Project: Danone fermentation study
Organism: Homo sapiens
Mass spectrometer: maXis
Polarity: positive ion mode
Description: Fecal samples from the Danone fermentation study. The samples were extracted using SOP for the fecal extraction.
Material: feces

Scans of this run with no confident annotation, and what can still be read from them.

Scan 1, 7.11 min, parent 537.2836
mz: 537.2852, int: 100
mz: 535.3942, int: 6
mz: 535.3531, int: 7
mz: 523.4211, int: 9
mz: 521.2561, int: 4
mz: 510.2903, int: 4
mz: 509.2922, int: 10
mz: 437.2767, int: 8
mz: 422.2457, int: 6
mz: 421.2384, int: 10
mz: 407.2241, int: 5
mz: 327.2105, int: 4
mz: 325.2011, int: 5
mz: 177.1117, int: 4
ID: Best ion formula, uncertain: C33H37N4O3+. A better scan would help confirm this.

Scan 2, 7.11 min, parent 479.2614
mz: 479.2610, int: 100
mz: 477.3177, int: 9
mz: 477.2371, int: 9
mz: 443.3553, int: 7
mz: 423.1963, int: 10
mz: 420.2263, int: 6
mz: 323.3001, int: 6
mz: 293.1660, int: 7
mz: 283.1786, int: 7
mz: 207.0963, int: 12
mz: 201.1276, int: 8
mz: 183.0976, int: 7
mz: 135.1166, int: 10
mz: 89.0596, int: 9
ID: Best ion formula, uncertain: C24H40NaO8+. A better scan would help confirm this.

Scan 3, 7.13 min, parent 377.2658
mz: 377.2648, int: 100
mz: 302.2594, int: 8 C21H34O+•
mz: 301.2518, int: 45 C21H33O+ (loss of H5NaO3)
mz: 283.2451, int: 7
mz: 219.2070, int: 11
mz: 195.1212, int: 7
mz: 175.1101, int: 7 C10H16NaO+
mz: 161.1312, int: 10
mz: 151.1102, int: 7
mz: 113.0597, int: 39 C6H9O2+
mz: 95.0843, int: 9
mz: 95.0494, int: 16 C6H7O+
mz: 87.0454, int: 7
mz: 81.0317, int: 10 C3H6NaO+
ID: Best ion formula, uncertain: C21H38NaO4+.
Chance of each structure for C21H38O4 [M+Na]+: CCCCCC(C)(O)CCC1CCC(=O)C1CCCCCCC(=O)O 7%; COC(=O)CC(C)CCC1(C)C(C)CCC2(C)C1CCC(O)C2(C)O 3%; none of these 90%

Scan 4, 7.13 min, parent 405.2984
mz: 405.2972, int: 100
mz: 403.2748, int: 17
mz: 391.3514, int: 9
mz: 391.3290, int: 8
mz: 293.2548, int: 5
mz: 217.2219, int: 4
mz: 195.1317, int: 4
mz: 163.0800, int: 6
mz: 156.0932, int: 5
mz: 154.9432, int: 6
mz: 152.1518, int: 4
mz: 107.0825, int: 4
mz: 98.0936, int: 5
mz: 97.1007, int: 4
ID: The ion is C23H42NaO4+. Another ion of the same compound would help confirm this.

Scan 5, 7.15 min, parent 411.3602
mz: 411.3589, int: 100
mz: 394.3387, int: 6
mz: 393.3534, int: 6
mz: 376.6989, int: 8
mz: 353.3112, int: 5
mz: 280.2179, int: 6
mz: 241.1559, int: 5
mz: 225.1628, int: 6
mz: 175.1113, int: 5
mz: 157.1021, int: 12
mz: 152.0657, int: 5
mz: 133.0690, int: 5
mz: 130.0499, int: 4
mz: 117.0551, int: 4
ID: Best ion formula, uncertain: C29H47O+. A better scan would help confirm this.

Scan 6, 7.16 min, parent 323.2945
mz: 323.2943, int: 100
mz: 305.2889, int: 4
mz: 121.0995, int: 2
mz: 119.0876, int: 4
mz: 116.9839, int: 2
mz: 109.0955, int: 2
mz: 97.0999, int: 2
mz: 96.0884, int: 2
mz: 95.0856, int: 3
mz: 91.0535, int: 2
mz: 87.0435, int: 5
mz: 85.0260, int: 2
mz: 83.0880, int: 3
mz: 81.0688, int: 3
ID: The ion is C21H39O2+.

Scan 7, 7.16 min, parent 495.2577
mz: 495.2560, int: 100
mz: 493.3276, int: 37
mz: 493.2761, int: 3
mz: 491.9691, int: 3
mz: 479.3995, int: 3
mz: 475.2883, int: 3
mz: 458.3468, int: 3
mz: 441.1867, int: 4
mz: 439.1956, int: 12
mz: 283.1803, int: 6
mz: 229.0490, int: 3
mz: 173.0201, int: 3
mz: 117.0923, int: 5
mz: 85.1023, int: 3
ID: Mass differences fit C4H8 to 439.1956.

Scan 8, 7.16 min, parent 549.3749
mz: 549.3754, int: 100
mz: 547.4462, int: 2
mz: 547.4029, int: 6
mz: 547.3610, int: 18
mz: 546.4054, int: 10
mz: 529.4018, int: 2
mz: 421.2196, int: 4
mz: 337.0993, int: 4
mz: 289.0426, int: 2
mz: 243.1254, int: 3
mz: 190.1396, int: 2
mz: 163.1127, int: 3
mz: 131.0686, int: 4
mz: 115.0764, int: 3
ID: Best ion formula, uncertain: C32H53O7+. A better scan would help confirm this.

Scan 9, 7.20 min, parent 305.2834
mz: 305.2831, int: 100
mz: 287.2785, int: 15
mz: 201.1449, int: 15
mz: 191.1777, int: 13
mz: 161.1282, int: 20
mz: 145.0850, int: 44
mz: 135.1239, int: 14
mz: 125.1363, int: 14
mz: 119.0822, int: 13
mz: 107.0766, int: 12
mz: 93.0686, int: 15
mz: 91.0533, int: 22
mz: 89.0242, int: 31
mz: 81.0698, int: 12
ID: The ion is C21H37O+. A better scan would help confirm this.

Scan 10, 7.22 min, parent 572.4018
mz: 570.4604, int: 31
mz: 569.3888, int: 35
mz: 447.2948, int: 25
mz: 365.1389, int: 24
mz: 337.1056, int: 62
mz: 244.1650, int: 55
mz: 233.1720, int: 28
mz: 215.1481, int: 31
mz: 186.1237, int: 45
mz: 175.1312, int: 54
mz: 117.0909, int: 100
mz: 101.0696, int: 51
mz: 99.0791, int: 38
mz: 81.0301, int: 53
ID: Low-mass fragments fit 117.0909 C6H13O2+.

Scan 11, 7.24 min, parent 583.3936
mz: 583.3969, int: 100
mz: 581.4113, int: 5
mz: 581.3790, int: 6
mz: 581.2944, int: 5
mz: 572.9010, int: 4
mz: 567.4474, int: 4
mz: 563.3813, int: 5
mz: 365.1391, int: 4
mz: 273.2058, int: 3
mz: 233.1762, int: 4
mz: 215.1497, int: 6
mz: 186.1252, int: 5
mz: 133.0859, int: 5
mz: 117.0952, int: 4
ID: Best ion formula, uncertain: C34H56NaO6+. Another ion of the same compound would help confirm this.

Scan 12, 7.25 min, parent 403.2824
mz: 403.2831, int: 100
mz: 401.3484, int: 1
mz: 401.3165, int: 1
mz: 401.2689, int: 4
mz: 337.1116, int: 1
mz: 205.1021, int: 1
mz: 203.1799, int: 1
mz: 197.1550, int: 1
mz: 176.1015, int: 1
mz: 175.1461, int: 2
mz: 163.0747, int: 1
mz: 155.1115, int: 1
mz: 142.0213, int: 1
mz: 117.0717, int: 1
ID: Best ion formula, uncertain: C23H40NaO4+. A better scan would help confirm this.

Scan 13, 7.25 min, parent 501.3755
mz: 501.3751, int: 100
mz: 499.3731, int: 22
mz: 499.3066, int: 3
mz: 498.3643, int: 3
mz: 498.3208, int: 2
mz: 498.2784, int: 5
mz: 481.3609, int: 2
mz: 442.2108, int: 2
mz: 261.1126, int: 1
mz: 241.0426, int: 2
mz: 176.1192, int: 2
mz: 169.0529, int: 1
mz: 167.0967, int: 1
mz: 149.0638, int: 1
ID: Best ion formula, uncertain: C26H54NaO7+. Another ion of the same compound would help confirm this.

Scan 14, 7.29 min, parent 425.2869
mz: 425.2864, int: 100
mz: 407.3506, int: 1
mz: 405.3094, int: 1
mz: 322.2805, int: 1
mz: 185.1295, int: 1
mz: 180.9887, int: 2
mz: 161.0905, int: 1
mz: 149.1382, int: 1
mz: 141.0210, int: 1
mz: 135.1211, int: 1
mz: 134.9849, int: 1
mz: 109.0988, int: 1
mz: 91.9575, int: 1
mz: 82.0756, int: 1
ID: Best ion formula, uncertain: C22H42NaO6+.

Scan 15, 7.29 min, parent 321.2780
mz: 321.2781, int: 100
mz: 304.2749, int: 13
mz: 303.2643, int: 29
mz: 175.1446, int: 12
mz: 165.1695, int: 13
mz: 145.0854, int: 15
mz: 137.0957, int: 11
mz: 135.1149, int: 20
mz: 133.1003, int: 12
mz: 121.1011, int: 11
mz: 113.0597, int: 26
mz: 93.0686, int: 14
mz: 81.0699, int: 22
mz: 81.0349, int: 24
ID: The ion is C21H37O2+. A better scan would help confirm this.

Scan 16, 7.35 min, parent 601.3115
mz: 601.3116, int: 100 precursor
mz: 546.2518, int: 2
mz: 545.2488, int: 5 C24H43NaO10P+ (loss of C4H8)
mz: 528.2423, int: 1
mz: 527.2390, int: 4 C24H41NaO9P+ (loss of C4H10O)
mz: 501.2546, int: 1
mz: 500.2440, int: 1
mz: 499.2441, int: 3
mz: 471.1761, int: 3 C20H33NaO9P+ (loss of C8H18O)
mz: 443.1816, int: 1 C19H33NaO8P+ (loss of C9H18O2)
mz: 316.1001, int: 1
mz: 315.0966, int: 10 C12H21NaO6P+
mz: 259.0338, int: 4 C8H13NaO6P+
mz: 179.0675, int: 4 C8H12NaO3+
ID: C28H51NaO10P+; most likely C28H51O10P as [M+Na]+. No structure assigned.

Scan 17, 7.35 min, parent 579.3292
mz: 579.3298, int: 60 precursor
mz: 523.2642, int: 20 C24H44O10P+ (loss of C4H8)
mz: 505.2567, int: 39 C24H42O9P+ (loss of C4H10O)
mz: 449.1939, int: 47 C20H34O9P+ (loss of C8H18O)
mz: 319.0574, int: 14
mz: 262.9950, int: 100 C8H8O8P+
mz: 244.9848, int: 24 C8H6O7P+
mz: 237.0518, int: 12 C8H14O6P+
mz: 234.9996, int: 57 C7H8O7P+
mz: 216.9892, int: 22 C7H6O6P+
mz: 188.9940, int: 18 C6H6O5P+
mz: 180.9893, int: 56 C4H6O6P+
mz: 162.9783, int: 12 C4H4O5P+
mz: 152.9947, int: 17 C3H6O5P+
ID: Best ion formula, uncertain: C28H52O10P+.

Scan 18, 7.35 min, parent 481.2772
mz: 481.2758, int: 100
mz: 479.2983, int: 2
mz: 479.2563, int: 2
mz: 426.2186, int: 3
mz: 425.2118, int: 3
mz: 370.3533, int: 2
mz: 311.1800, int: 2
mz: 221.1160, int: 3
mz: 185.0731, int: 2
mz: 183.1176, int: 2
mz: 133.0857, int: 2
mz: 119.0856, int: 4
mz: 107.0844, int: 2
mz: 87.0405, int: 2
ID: Best ion formula, uncertain: C24H42NaO8+. Another ion of the same compound would help confirm this.

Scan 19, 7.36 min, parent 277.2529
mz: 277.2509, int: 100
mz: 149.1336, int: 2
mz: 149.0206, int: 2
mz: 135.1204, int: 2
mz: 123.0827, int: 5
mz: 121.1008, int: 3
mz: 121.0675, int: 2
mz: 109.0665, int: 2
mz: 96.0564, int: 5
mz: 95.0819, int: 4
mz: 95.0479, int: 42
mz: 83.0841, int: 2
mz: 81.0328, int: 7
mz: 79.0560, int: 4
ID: Best ion formula, uncertain: C19H33O+. A better scan would help confirm this.

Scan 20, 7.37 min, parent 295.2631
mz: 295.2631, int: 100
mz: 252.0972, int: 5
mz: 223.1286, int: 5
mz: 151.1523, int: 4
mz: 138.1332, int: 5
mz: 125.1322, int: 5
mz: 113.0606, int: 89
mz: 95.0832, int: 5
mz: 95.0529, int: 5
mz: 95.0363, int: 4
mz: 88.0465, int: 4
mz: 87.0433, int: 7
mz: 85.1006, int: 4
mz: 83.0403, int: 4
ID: Best ion formula, uncertain: C19H35O2+.

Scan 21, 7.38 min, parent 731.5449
mz: 729.9250, int: 4
mz: 729.4860, int: 12
mz: 729.4221, int: 8
mz: 728.4835, int: 3
mz: 728.4462, int: 4
mz: 674.3611, int: 3
mz: 531.3909, int: 4 C29H55O8+
mz: 379.2706, int: 4
mz: 378.2698, int: 22
mz: 377.2665, int: 100
mz: 315.2068, int: 4
mz: 175.1416, int: 3
mz: 161.1326, int: 3
mz: 87.0450, int: 4
ID: Best ion formula, uncertain: C42H76NaO8+. A better scan would help confirm this.

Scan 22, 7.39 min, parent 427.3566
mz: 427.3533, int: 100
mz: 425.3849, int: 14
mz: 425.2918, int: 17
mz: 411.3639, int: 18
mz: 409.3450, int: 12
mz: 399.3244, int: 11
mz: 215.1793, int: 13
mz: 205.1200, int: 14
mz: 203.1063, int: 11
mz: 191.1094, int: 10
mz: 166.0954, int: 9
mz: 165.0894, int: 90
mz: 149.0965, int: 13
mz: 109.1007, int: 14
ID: Mass differences fit H2O to 409.3450, C2H4 to 399.3244. Low-mass fragments fit 149.0965 C10H13O+, 109.1007 C8H13+.

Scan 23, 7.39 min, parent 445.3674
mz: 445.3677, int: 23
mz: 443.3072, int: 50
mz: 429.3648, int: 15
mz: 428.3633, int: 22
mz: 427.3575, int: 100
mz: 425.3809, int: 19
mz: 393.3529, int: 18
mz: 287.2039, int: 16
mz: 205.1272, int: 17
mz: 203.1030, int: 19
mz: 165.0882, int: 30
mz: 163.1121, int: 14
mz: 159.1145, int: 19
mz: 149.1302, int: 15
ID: The ion is C29H49O3+.

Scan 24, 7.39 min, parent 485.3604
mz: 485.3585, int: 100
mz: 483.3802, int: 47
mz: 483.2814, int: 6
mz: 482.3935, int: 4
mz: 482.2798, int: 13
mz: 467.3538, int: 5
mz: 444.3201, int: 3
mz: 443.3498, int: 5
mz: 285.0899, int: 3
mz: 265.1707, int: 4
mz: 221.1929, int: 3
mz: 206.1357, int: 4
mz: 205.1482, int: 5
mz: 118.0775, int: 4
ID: Not annotated.

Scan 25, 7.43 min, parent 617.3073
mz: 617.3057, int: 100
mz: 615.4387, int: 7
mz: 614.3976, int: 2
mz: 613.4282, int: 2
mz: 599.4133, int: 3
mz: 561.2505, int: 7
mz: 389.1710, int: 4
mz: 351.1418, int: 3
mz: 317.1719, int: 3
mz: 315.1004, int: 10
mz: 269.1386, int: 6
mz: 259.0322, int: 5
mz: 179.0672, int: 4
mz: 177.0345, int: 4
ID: Unknown.

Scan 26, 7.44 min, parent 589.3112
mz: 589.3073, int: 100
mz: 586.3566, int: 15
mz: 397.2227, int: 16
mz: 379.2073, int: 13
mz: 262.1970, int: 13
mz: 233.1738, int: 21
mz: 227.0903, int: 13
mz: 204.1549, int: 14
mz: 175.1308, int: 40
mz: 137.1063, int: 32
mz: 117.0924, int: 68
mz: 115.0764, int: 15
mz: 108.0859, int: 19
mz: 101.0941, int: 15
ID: Low-mass fragments fit 137.1063 C8H13N2+.

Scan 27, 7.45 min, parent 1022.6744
mz: 1022.6766, int: 100 precursor
mz: 1020.7134, int: 6
mz: 685.4500, int: 16
mz: 582.4116, int: 8
mz: 526.3590, int: 6
mz: 469.3252, int: 6
mz: 441.2744, int: 6
mz: 356.2463, int: 6 C22H32N2O2+•
mz: 339.2345, int: 6 C12H31N6O5+
mz: 338.2263, int: 7
mz: 328.1841, int: 6
mz: 227.1767, int: 10
mz: 201.1216, int: 6
mz: 87.0438, int: 7 C4H7O2+
ID: Likely Surfactin B, CC(C)CCCCCCCCC1CC(=O)NC(CCC(=O)O)C(=O)NC(CC(C)C)C(=O)NC(CC(C)C)C(=O)NC(C(C)C)C(=O)NC(CC(=O)O)C(=O)NC(CC(C)C)C(=O)NC(CC(C)C)C(=O)O1 or a close isomer (C52H91N7O13, [M+H]+). Class: Peptidomimetics.
Chance of each structure for C52H91N7O13 [M+H]+: Surfactin B, CC(C)CCCCCCCCC1CC(=O)NC(CCC(=O)O)C(=O)NC(CC(C)C)C(=O)NC(CC(C)C)C(=O)NC(C(C)C)C(=O)NC(CC(=O)O)C(=O)NC(CC(C)C)C(=O)NC(CC(C)C)C(=O)O1 43%; Surfactin, CCCCCCCCCCCC1CC(=O)NC(CCC(=O)O)C(=O)NC(CC(C)C)C(=O)NC(CC(C)C)C(=O)NC(C(C)C)C(=O)NC(CC(=O)O)C(=O)NC(CC(C)C)C(=O)NC(CC(C)C)C(=O)O1 22%; none of these 35%

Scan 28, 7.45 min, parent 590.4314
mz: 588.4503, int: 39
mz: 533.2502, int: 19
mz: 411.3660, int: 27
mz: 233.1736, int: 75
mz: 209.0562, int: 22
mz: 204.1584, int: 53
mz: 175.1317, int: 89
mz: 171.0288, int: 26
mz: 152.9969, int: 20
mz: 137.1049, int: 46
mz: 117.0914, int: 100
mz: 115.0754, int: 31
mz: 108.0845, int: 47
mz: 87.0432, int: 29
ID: Low-mass fragments fit 117.0914 C6H13O2+, 115.0754 C6H11O2+, 87.0432 C4H7O2+.

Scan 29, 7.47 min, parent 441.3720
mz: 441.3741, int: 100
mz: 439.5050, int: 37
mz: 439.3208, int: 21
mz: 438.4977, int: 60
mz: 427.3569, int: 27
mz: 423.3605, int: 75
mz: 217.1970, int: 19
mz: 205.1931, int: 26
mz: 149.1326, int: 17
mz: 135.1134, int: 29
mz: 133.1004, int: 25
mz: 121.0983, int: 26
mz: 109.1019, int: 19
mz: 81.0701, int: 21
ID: The ion is C30H49O2+.
